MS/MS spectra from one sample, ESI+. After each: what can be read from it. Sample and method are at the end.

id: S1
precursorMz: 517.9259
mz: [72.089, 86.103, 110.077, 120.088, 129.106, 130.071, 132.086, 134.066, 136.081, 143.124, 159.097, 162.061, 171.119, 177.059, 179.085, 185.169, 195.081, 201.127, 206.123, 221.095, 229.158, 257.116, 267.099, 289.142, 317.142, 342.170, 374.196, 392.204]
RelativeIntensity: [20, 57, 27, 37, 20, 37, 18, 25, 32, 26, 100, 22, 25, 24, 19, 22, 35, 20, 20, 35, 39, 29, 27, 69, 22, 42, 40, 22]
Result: By mass alone: 171.119 C13H15+. Retention time: 3.5 min.

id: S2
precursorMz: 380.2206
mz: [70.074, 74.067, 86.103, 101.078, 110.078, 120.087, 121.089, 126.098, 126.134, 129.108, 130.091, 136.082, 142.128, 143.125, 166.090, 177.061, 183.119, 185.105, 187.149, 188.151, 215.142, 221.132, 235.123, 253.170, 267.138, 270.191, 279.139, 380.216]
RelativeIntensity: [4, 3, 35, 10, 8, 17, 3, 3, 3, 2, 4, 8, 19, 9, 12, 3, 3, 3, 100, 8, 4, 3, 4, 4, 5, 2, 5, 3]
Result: C19H30N3O5+; most likely C19H29N3O5 as [M+H]+. No structure assigned. Retention time: 3.5 min.
Possible structures for C19H29N3O5 [M+H]+ (probability): Thr-Leu-Phe, CC(C)CC(NC(=O)C(N)C(C)O)C(=O)NC(Cc1ccccc1)C(=O)O (12%); Thr-Ile-Phe, CCC(C)C(NC(=O)C(N)C(C)O)C(=O)NC(Cc1ccccc1)C(=O)O (11%); other (77%)
Peak formulas, by exact mass: m/z 380.216 C19H30N3O5+ (precursor); m/z 267.138 C18H19O2+; m/z 253.170 C17H21N2+; m/z 235.123 C16H15N2+; m/z 215.142 C10H19N2O3+; m/z 187.149 C14H19+

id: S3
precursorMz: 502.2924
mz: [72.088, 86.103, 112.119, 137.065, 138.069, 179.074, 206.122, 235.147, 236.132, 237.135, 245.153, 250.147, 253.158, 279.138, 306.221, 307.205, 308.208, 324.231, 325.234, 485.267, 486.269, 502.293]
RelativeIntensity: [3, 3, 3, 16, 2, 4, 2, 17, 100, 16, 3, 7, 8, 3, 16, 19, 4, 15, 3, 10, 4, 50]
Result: Tentative composition C27H40N3O6+. Retention time: 3.5 min.
Possible structures for C27H39N3O6 [M+H]+ (probability): COc1cc(CCC(=O)NCCCN(CCCCN)C(=O)CCc2ccc(O)c(OC)c2)ccc1O (in silico) (9%); COc1cc(CCC(=O)NCCCCNCCCNC(=O)CCc2ccc(O)c(OC)c2)ccc1O (in silico) (4%); other (87%)
Peak formulas, by exact mass: m/z 502.293 C27H40N3O6+ (precursor); m/z 485.267 C27H37N2O6+ (NH3 lost)

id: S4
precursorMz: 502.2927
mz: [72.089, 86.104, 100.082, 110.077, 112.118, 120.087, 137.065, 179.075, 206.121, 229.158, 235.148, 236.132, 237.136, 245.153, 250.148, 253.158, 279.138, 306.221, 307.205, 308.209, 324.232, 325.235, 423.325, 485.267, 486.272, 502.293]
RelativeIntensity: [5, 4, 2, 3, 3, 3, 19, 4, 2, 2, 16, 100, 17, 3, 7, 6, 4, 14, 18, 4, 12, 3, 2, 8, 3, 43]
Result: Tentative composition C27H40N3O6+. Retention time: 3.5 min.
Possible structures for C27H39N3O6 [M+H]+ (probability): COc1cc(CCC(=O)NCCCN(CCCCN)C(=O)CCc2ccc(O)c(OC)c2)ccc1O (in silico) (9%); COc1cc(CCC(=O)NCCCCNCCCNC(=O)CCc2ccc(O)c(OC)c2)ccc1O (in silico) (4%); other (87%)
Peak formulas, by exact mass: m/z 485.267 C27H37N2O6+ (NH3 lost); m/z 279.138 C19H19O2+; m/z 235.148 C18H19+

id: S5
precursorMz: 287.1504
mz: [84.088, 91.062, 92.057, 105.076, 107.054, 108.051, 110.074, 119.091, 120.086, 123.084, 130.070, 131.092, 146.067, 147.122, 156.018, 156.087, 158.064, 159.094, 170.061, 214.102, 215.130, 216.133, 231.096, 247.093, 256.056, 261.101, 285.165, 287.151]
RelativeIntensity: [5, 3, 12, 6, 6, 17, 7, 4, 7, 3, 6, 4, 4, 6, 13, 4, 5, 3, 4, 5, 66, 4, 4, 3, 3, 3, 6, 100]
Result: C12H24NaO6+; most likely C12H24O6 as [M+Na]+. No structure assigned. This scan alone may not settle the call. Retention time: 3.5 min.
Possible structures for C12H24O6 [M+Na]+ (probability): 3-[2-[2-(2-propoxyethoxy)ethoxy]ethoxy]propanoic acid, CCCOCCOCCOCCOCCC(=O)O (39%); other (61%)
Peak formulas, by exact mass: m/z 287.151 C12H24NaO6+ (precursor); m/z 215.130 C11H19O4+ (CH5NaO2 lost)

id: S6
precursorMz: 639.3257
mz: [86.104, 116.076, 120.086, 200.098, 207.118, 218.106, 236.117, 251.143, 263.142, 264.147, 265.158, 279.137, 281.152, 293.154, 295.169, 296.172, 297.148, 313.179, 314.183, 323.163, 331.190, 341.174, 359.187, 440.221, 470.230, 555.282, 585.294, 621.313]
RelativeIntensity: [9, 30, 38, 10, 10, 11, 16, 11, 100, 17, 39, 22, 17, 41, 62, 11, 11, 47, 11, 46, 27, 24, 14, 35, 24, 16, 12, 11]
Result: Tentative composition C30H47N4O11+. Retention time: 3.5 min.
Possible structures for C30H46N4O11 [M+H]+ (probability): CC(C)CC(NC(=O)C(NCC(=O)C(O)C(O)C(O)CO)C(C)O)C(=O)NC(Cc1ccccc1)C(=O)N1CCCC1C(=O)O (in silico) (14%); other (86%)
Peak formulas, by exact mass: m/z 621.313 C30H45N4O10+ (H2O lost); m/z 585.294 C30H41N4O8+ (3 H2O lost); m/z 359.187 C21H27O5+; m/z 281.152 C14H21N2O4+; m/z 251.143 C18H19O+; m/z 207.118 C16H15+

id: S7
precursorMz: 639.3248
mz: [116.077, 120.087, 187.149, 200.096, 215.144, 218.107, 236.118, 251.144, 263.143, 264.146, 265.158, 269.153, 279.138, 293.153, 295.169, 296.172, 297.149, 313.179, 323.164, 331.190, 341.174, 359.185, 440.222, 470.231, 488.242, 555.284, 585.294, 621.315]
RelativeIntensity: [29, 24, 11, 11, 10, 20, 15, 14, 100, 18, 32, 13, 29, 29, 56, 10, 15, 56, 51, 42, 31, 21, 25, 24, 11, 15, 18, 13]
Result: Tentative composition C30H47N4O11+. Retention time: 3.6 min.
Possible structures for C30H46N4O11 [M+H]+ (probability): CC(C)CC(NC(=O)C(NCC(=O)C(O)C(O)C(O)CO)C(C)O)C(=O)NC(Cc1ccccc1)C(=O)N1CCCC1C(=O)O (in silico) (14%); other (86%)
Peak formulas, by exact mass: m/z 621.315 C30H45N4O10+ (H2O lost); m/z 585.294 C30H41N4O8+ (3 H2O lost); m/z 488.242 C25H34N3O7+; m/z 263.143 C19H19O+; m/z 251.144 C18H19O+; m/z 215.144 C15H19O+; m/z 187.149 C14H19+

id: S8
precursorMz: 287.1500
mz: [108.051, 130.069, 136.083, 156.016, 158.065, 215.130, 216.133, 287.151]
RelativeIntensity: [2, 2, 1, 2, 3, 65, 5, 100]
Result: C12H24NaO6+; most likely C12H24O6 as [M+Na]+. No structure assigned. This scan alone may not settle the call. Retention time: 3.6 min.
Possible structures for C12H24O6 [M+Na]+ (probability): 3-[2-[2-(2-propoxyethoxy)ethoxy]ethoxy]propanoic acid, CCCOCCOCCOCCOCCC(=O)O (35%); other (65%)
Peak formulas, by exact mass: m/z 287.151 C12H24NaO6+ (precursor); m/z 215.130 C11H19O4+ (CH5NaO2 lost)

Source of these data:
Source: Mus musculus
MS platform: impact
Study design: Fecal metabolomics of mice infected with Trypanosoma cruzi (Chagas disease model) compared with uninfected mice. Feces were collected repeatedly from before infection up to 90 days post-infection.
Sample metadata: treatment: Trypanosoma cruzi infection (CL+Luc); extract: 50% methanol; material: feces; method: LC-MS C18 positive ESI, maXis Impact; infection phase: post; health: Chagas disease (infected); latitude and longitude as deposited: 32.84 N, 117.26 W; time: day 3 post-infection
Repository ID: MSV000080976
